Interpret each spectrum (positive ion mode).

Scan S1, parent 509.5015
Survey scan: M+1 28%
Strong, above 20% of base peak: m/z 228.2314 [C14H30NO+]
Weak, below 20%: m/z 57.0705,69.0703,71.0859,81.0702,83.0858 [C6H11+],88.0759,95.0857,97.0646,97.1013 [C7H13+],100.0758,102.0914,109.1012,111.0805,111.1167,114.0912,121.1008,123.1167,125.0957,128.1068,135.1165 [C10H15+],139.1110,149.1320,163.1476,230.2471,247.2410 [C18H31+],265.2518,282.2775
Result: Tentative composition C32H65N2O2+. Class: Fatty Acyls. (p = 0.69). Eluted at 104 s. CE 35.

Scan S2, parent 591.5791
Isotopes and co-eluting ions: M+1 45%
Strong, above 20% of base peak: m/z 57.0704 [C4H9+],69.0704 [C5H9+],71.0860 [C5H11+],81.0702 [C6H9+],83.0858 [C6H11+],85.1015 [C6H13+],95.0857 [C7H11+],97.0648 [C6H9O+],97.1013 [C7H13+],100.0758 [C5H10NO+],107.0855 [C8H11+],109.1011 [C8H13+],111.0804 [C7H11O+],111.1168 [C8H15+],114.0914 [C6H12NO+],121.1009 [C9H13+],123.1165 [C9H15+],125.0958 [C8H13O+],128.1067 [C7H14NO+],135.1164 [C10H15+],139.1113 [C9H15O+],149.1318 [C11H17+],163.1475 [C12H19+],247.2410 [C18H31+],275.2723 [C20H35+],282.2783 [C18H36NO+],310.3081 [C20H40NO+],312.3248 [C20H42NO+]
Result: Tentative composition C38H75N2O2+. (p = 0.68). Eluted at 104 s. CE 35.

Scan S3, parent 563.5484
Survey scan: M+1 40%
Strong, above 20% of base peak: m/z 69.0704 [C5H9+],71.0860 [C5H11+],81.0703 [C6H9+],83.0859 [C6H11+],85.1015 [C6H13+],95.0857 [C7H11+],97.0649 [C6H9O+],97.1013 [C7H13+],100.0758 [C5H10NO+],107.0856 [C8H11+],109.1012 [C8H13+],111.0804 [C7H11O+],111.1169 [C8H15+],114.0913 [C6H12NO+],121.1011 [C9H13+],125.0960 [C8H13O+],128.1069 [C7H14NO+],135.1165 [C10H15+],149.1320 [C11H17+],163.1477 [C12H19+],177.1632 [C13H21+],247.2413 [C18H31+],265.2517 [C18H33O+],282.2781 [C18H36NO+]
Weak, below 20%: m/z 57.0704 [C4H9+],93.0700 [C7H9+],123.1165 [C9H15+],191.1791 [C14H23+]
Result: The ion is C36H71N2O2+. This scan alone may not settle the call. (p = 0.98). Eluted at 112 s. CE 35.

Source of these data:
Species: Mus musculus
MS platform: Thermo Q Exactive Orbitrap
Genotype: wild type dam
Material: fetal brain
Health: normal pregnancy (euglycemic)
Treatment: 13C-glucose infusion of dam for 3 hours
Time: embryonic day 15
Sample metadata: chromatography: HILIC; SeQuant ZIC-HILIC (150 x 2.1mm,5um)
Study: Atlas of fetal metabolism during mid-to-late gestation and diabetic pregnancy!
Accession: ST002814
